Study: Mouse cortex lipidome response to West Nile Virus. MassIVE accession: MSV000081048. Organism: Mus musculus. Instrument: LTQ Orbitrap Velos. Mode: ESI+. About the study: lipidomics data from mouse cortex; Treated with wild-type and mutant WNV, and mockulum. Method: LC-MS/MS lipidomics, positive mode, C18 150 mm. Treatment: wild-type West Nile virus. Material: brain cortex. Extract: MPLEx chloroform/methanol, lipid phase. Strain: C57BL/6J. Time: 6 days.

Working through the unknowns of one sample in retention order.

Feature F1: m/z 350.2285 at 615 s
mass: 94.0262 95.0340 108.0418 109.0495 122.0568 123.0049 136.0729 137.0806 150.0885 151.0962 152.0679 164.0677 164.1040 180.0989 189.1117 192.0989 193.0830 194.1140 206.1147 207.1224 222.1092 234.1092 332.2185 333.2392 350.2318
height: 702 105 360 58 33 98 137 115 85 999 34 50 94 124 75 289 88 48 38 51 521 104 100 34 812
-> Tentative formulas, best first: C18H33NNaO4+ (100% of fragment height).

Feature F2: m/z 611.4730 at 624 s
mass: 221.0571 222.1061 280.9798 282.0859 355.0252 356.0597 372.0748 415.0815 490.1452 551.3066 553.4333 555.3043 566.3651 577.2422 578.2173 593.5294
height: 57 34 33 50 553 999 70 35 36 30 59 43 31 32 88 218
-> Likely siloxane background ion. A better scan would help confirm this.

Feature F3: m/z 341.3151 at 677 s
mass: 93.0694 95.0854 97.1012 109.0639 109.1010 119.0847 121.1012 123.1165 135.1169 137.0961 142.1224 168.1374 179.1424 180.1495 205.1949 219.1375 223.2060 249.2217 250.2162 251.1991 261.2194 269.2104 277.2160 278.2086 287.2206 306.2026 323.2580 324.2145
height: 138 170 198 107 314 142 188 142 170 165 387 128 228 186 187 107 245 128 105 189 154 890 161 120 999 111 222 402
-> Small ions: 142.1224 C8H16NO+, 137.0961 C9H13O+, 135.1169 C10H15+, 123.1165 C9H15+, 121.1012 C9H13+, 119.0847 C9H11+, 109.1010 C8H13+, 97.1012 C7H13+, 95.0854 C7H11+, 93.0694 C7H9+.

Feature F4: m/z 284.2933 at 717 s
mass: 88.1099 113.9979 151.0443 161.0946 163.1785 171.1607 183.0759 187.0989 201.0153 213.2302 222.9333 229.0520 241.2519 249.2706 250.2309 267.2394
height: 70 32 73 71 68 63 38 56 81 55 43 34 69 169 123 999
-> Best ion formula, uncertain: C18H38NO+. Some main peaks are unassigned, so the spectrum may be mixed.

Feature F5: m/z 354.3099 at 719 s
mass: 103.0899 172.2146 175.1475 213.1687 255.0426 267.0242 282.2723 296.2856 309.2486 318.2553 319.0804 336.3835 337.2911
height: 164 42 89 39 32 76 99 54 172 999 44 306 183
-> Likely siloxane background ion. A better scan would help confirm this.

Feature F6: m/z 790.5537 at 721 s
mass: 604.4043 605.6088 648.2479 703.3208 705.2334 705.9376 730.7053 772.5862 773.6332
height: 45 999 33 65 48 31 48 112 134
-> Best ion formula, uncertain: C42H81NO10P+.

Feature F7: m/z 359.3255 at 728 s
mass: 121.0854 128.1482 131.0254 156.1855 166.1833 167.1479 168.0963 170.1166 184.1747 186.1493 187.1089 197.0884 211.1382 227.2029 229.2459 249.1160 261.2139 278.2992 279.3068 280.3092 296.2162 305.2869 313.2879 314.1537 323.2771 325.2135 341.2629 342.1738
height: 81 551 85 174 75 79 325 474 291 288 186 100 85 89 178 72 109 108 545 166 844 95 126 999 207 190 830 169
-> Small ions: 121.0854 C5H13O3+.

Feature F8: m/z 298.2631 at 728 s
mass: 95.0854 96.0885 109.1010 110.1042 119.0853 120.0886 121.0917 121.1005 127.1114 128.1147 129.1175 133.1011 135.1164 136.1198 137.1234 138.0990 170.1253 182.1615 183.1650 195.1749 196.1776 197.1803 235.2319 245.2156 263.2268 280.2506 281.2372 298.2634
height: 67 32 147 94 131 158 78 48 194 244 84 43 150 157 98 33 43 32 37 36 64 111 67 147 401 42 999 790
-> Precursor loses NH3 to 281.2372, H2O + NH3 to 263.2268. Small ions: 95.0854 C7H11+.

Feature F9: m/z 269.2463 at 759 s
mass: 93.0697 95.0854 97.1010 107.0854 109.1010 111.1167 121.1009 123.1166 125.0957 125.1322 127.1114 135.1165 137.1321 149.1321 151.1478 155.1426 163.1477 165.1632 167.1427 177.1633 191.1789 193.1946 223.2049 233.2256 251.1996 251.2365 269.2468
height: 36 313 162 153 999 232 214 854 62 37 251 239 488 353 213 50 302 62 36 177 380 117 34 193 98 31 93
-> Likely formula C17H32O2 ([M+H]+, ion C17H33O2+).
Assigned peaks: 95.0854 C7H11+; 97.1010 C7H13+; 107.0854 C8H11+; 109.1010 C8H13+; 111.1167 C8H15+; 121.1009 C9H13+; 123.1166 C9H15+; 125.0957 C8H13O+; 127.1114 C8H15O+; 135.1165 C10H15+; 137.1321 C10H17+; 151.1478 C11H19+; 155.1426 C10H19O+; 165.1632 C12H21+; 191.1789 C14H23+; 193.1946 C14H25+; 233.2256 C17H29+; 269.2468 precursor

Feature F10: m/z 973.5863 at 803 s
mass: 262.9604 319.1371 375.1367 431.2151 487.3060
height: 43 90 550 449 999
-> Best ion formula, uncertain: C58H87O8P2+. A better scan would help confirm this.

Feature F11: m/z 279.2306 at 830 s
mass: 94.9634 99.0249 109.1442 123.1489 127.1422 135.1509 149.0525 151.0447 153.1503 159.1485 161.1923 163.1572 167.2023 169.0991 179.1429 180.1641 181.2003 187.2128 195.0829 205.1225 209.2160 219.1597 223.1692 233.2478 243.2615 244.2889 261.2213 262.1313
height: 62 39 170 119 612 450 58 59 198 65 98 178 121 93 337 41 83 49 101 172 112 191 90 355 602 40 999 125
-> The ion is C18H31O2+. Some main peaks are unassigned, so the spectrum may be mixed.

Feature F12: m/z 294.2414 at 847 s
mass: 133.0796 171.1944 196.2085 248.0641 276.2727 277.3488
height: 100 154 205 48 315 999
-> Best ion formula, uncertain: C18H32NO2+. Some main peaks are unassigned, so the spectrum may be mixed.

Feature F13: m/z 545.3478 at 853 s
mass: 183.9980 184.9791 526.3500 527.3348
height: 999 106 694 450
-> Best ion formula, uncertain: C31H50N2O4P+. This ion alone may not settle the call. Some main peaks are unassigned, so the spectrum may be mixed.

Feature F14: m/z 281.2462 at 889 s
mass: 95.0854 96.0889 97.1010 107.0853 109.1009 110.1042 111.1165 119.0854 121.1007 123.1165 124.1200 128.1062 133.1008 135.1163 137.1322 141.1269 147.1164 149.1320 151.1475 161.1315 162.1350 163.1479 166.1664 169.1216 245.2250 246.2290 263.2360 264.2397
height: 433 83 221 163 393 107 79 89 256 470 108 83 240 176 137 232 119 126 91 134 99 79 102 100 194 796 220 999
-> The ion is C18H33O2+.
Assigned peaks: 95.0854 C7H11+; 97.1010 C7H13+; 107.0853 C8H11+; 109.1009 C8H13+; 111.1165 C8H15+; 119.0854 C9H11+; 121.1007 C9H13+; 123.1165 C9H15+; 133.1008 C10H13+; 135.1163 C10H15+; 137.1322 C10H17+; 141.1269 C9H17O+; 147.1164 C11H15+; 149.1320 C11H17+; 151.1475 C11H19+; 163.1479 C12H19+; 169.1216 C10H17O2+; 245.2250 C18H29+; 263.2360 C18H31O+

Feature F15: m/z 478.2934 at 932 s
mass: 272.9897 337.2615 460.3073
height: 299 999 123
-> Best ion formula, uncertain: C30H40NO4+.
Assigned peaks: 337.2615 C20H35NO3+•
Ranked candidates for C30H39NO4 [M+H]+: Vapiprost, O=C(O)CCC=CCCC1C(OCc2ccc(-c3ccccc3)cc2)CC(O)C1N1CCCCC1 18%; not listed 82%

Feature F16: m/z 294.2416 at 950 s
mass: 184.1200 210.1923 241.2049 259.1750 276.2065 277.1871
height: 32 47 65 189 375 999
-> Best ion formula, uncertain: C18H32NO2+. A better scan would help confirm this. Some main peaks are unassigned, so the spectrum may be mixed.

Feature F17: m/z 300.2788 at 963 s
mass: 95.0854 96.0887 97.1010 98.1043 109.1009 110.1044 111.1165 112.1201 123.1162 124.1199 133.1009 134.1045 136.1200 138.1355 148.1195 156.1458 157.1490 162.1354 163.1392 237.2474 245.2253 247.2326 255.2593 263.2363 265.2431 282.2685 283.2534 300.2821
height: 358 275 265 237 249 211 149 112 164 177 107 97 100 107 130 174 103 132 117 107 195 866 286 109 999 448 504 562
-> Precursor loses NH3 to 283.2534, H2O to 282.2685, H2O + NH3 to 265.2431, CH3NO to 255.2593. Small ions: 97.1010 C7H13+, 95.0854 C7H11+.

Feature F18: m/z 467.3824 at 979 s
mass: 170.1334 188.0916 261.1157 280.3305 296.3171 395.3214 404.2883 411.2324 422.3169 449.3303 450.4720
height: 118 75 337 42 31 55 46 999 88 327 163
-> Best ion formula, uncertain: C27H51N2O4+. A better scan would help confirm this. Some main peaks are unassigned, so the spectrum may be mixed.

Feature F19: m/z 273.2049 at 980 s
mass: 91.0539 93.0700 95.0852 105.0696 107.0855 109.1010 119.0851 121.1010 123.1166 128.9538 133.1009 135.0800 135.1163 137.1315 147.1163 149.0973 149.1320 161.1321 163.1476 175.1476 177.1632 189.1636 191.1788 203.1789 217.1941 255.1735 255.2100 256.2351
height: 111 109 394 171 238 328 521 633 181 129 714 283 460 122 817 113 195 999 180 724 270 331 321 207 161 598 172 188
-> Best ion formula, uncertain: C15H29O4+.
Assigned peaks: 91.0539 C7H7+; 93.0700 C7H9+; 95.0852 C7H11+; 105.0696 C8H9+; 107.0855 C8H11+; 109.1010 C8H13+; 119.0851 C9H11+; 121.1010 C9H13+; 123.1166 C9H15+; 133.1009 C10H13+; 135.0800 C9H11O+; 135.1163 C10H15+; 137.1315 C10H17+; 147.1163 C11H15+; 149.1320 C11H17+; 161.1321 C12H17+; 163.1476 C12H19+; 175.1476 C13H19+; 177.1632 C13H21+; 189.1636 C14H21+; 191.1788 C14H23+
